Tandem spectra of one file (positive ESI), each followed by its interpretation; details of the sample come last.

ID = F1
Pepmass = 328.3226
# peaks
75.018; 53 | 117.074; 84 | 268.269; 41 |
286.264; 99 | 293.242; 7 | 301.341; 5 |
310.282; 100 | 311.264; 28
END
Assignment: Tentative composition C20H42NO2+. Much of the strong signal is not assigned to this ion. Eluted at 29.4 min.

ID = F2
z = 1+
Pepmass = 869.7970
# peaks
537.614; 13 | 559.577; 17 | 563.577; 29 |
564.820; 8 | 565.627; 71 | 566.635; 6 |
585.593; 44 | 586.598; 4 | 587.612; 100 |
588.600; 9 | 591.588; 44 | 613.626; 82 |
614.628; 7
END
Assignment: Tentative composition C55H106NaO5+. Another ion of the same compound would help confirm this. Eluted at 29.4 min.

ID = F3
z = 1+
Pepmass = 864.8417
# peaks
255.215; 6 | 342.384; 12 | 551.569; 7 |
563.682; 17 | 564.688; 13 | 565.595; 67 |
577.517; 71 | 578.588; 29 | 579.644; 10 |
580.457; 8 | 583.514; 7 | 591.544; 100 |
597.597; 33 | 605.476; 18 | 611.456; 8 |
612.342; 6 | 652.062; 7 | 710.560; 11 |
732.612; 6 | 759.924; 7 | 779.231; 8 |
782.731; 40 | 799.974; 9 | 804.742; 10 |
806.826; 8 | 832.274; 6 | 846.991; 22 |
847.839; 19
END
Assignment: Tentative composition C55H110NO5+. Eluted at 29.5 min.

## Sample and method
Organism: Homo sapiens
Instrument: LTQ Orbitrap Velos
Strain: HEK293T
Treatment: viral protein NSP1 plasmid
Material: cells
Time: 48 h
Data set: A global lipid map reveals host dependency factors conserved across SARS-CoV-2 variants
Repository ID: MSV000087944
